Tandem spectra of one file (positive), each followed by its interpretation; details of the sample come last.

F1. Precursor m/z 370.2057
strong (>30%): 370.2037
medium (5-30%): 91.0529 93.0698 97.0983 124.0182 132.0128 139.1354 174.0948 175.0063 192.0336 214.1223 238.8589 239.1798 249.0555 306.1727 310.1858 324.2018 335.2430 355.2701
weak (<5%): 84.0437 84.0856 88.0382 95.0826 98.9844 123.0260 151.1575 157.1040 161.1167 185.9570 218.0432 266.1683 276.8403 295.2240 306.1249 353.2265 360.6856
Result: Tentative composition C19H32NO4S+. This scan alone may not settle the call. RT 278 s.

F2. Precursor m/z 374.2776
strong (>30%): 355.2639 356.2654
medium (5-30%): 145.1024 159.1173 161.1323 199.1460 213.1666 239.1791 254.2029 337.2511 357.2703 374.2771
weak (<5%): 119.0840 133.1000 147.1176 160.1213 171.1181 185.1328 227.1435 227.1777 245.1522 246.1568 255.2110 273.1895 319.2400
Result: Fragments with one fitting formula: 161.1323 C12H17+, 159.1173 C12H15+. No formula scored well. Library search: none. RT 277 s.

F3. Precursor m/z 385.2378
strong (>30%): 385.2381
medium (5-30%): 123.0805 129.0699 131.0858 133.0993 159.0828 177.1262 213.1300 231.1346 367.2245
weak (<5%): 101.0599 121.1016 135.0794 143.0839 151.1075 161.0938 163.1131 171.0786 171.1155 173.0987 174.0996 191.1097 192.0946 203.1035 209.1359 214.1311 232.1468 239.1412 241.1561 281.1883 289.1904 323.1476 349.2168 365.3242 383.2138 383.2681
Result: Ion formula C24H33O4+; adduct and structure open. RT 277 s.

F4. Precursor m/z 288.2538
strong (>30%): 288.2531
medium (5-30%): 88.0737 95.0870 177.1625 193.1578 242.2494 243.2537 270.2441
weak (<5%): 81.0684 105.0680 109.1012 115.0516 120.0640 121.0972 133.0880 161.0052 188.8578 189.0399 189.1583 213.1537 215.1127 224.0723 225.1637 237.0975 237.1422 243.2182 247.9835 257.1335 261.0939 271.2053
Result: Ion formula C16H34NO3+; adduct and structure open. RT 284 s.

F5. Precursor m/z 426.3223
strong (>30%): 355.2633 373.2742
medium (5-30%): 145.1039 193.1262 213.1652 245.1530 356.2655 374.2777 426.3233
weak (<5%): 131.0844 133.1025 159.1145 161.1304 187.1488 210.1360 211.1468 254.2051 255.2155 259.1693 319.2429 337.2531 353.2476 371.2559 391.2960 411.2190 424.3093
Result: [M+NH4]+ of C24H40O5; probably cholic acid, CC(CCC(=O)O)C1CCC2C3C(O)CC4CC(O)CCC4(C)C3CC(O)C12C or a near isomer. This scan alone may not settle the call. RT 275 s.
Annotated peaks: 187.1488: C14H19+; 337.2531: C24H33O+ (H11NO4 lost); 355.2633: C24H35O2+ (H9NO3 lost); 373.2742: C24H37O3+ (2 H2O + NH3 lost); 426.3233: precursor
Candidates for C24H40O5 [M+NH4]+, with the chance of each: cholic acid, CC(CCC(=O)O)C1CCC2C3C(O)CC4CC(O)CCC4(C)C3CC(O)C12C 17%; 1,3,12-Trihydroxycholan-24-oic acid, CC(CCC(=O)O)C1CCC2C3CCC4CC(O)CC(O)C4(C)C3CC(O)C12C 6%; 1beta,3alpha,7alpha-Trihydroxy-5beta-cholan-24-oic Acid, CC(CCC(=O)O)C1CCC2C3C(O)CC4CC(O)CC(O)C4(C)C3CCC12C 6%; avicholic acid, CC(CCC(=O)O)C1C(O)CC2C3C(O)CC4CC(O)CCC4(C)C3CCC21C 4%; CC(CCC(=O)O)C1CC(O)C2C3CCC4CC(O)CCC4(C)C3C(O)CC12C 4%; not listed 63%

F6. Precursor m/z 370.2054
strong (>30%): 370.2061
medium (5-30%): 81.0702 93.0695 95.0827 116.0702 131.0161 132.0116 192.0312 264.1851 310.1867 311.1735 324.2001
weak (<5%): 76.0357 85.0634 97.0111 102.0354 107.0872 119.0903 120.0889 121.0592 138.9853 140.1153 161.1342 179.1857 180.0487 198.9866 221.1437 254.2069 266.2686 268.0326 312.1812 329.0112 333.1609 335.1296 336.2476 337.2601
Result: Tentative composition C19H32NO4S+. This scan alone may not settle the call. RT 279 s.

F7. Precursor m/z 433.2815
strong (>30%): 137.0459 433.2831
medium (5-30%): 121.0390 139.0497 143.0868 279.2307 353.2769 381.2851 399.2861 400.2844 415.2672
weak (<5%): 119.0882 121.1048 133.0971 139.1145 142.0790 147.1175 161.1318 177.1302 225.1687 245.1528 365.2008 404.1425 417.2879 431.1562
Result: Tentative composition C23H37N4O4+. RT 283 s.
Annotated peaks: 121.0390: C6H5N2O+; 137.0459: C5H5N4O+

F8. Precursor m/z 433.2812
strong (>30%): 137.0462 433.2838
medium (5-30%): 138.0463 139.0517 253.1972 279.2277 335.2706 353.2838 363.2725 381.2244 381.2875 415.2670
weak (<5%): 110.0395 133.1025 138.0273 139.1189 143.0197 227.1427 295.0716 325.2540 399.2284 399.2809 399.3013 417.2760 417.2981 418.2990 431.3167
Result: Candidate ion formulas, none certain: C23H37N4O4+ (score 0.20, explains 47%). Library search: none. RT 283 s.

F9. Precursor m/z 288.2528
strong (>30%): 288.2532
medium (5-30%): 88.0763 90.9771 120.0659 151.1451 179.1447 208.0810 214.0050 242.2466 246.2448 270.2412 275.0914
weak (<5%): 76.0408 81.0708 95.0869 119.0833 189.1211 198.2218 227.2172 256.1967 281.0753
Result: Tentative composition C16H34NO3+. RT 280 s.

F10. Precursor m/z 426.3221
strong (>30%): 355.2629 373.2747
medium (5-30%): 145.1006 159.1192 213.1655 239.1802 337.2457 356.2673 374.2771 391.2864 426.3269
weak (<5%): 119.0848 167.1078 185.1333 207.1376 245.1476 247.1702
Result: [M+NH4]+ of C24H40O5; probably cholic acid, CC(CCC(=O)O)C1CCC2C3C(O)CC4CC(O)CCC4(C)C3CC(O)C12C or a near isomer. This scan alone may not settle the call. RT 276 s.
Annotated peaks: 145.1006: C11H13+; 185.1333: C14H17+; 355.2629: C24H35O2+ (H9NO3 lost); 373.2747: C24H37O3+ (2 H2O + NH3 lost); 391.2864: C24H39O4+ (H2O + NH3 lost)
Candidates for C24H40O5 [M+NH4]+, with the chance of each: cholic acid, CC(CCC(=O)O)C1CCC2C3C(O)CC4CC(O)CCC4(C)C3CC(O)C12C 13%; Muricholic acid, CC(CCC(=O)O)C1CCC2C3C(O)C(O)C4CC(O)CCC4(C)C3CCC12C 5%; 1,3,12-Trihydroxycholan-24-oic acid, CC(CCC(=O)O)C1CCC2C3CCC4CC(O)CC(O)C4(C)C3CC(O)C12C 4%; not listed 78%

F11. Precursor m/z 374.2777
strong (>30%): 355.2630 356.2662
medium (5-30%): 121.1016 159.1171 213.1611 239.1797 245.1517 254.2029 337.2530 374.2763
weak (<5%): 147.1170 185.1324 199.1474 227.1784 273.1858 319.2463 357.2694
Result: Tentative composition C24H37O3+. The selected precursor is its M+1 isotope peak. RT 275 s.

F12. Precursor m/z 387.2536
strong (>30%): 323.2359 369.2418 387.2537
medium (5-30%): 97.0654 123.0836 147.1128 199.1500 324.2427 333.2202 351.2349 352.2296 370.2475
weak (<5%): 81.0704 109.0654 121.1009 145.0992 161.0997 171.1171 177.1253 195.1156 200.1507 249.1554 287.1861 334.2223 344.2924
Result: Ion formula C24H35O4+; adduct and structure open. This scan alone may not settle the call. RT 282 s.
Annotated peaks: 97.0654: C6H9O+; 109.0654: C7H9O+; 171.1171: C13H15+; 323.2359: C23H31O+ (CH2O2 + H2O lost); 333.2202: C24H29O+ (3 H2O lost); 369.2418: C24H33O3+ (H2O lost); 387.2537: precursor

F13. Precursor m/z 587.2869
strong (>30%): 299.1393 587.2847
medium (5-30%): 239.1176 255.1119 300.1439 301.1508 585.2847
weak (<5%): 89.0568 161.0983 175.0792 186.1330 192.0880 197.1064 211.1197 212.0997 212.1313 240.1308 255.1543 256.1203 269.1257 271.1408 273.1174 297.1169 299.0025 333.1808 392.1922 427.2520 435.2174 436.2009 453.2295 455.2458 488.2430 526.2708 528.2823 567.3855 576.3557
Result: Ion C33H39N4O6+, likely [M+H]+ of C33H38N4O6; structure open. RT 274 s.
Annotated peaks: 211.1197: C9H15N4O2+; 239.1176: C15H15N2O+; 255.1119: C15H15N2O2+; 255.1543: C9H23N2O6+; 299.1393: C17H19N2O3+; 301.1508: C12H21N4O5+; 488.2430: C30H34NO5+ (C3H5N3O lost); 587.2847: precursor
Candidates for C33H38N4O6 [M+H]+, with the chance of each: CC=C1C(=Cc2[nH]c(C=c3[nH]c(=CC4=NC(=O)C(CC)=C4C)c(C)c3CCC(=O)O)c(CCC(=O)O)c2C)N=C(O)C1C 21%; C=Cc1c(CC2=NC(=O)C(CCC(=O)O)=C2C)[nH]c(Cc2[nH]c(CC3=NC(=O)C(CCC(=O)O)=C3C)c(C)c2CC)c1C 8%; C=CC1=C(C)C(=Cc2[nH]c(Cc3[nH]c(C=C4NC(=O)C(C=C)=C4C)c(C)c3CCC(O)O)c(CCC(=O)O)c2C)NC1=O 4%; not listed 67%

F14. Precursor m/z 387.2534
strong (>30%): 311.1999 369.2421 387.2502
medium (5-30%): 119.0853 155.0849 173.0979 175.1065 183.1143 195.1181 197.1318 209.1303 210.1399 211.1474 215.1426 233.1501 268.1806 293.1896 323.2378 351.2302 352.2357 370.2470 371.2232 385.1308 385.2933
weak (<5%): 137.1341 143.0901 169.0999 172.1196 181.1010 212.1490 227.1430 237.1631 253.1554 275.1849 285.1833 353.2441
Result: Precursor loses H2O to 369.2421, CH2O2 + H2O to 323.2378. Candidate ion formulas, none certain: C24H35O4+ (score 0.93, explains 59%). If C24H35O4+: fragment formulas: 371.2232 C23H31O4+, 369.2421 C24H33O3+, 351.2302 C24H31O2+, 323.2378 C23H31O+, 311.1999 C21H27O2+, 293.1896 C21H25O+, 237.1631 C18H21+, 227.1430 C16H19O+, 215.1426 C15H19O+, 211.1474 C16H19+, 197.1318 C15H17+, 181.1010 C14H13+, 155.0849 C12H11+, 119.0853 C9H11+. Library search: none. RT 283 s.

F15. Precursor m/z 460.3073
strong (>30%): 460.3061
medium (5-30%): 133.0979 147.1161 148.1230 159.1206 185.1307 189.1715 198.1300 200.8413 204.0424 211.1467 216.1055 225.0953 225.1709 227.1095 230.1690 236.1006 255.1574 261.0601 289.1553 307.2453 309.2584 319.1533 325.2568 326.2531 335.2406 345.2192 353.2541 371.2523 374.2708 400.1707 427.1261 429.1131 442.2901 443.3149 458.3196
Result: Tentative composition C27H42NO5+. RT 278 s.

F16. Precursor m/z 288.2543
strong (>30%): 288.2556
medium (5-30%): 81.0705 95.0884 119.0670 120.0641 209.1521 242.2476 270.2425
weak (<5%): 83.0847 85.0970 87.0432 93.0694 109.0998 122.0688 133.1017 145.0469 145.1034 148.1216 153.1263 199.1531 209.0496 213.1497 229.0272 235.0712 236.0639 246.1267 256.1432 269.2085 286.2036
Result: Precursor loses H2O to 270.2425, CH2O2 to 242.2476. Fragments with one fitting formula: 81.0705 C6H9+. No formula scored well. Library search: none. RT 282 s.

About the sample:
Organism or sample type: Homo sapiens
Acquired on: maXis
Study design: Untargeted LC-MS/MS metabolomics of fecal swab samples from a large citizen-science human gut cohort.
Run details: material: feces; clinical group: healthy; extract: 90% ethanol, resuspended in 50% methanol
Title: AmericanGut3K dataset
Accession: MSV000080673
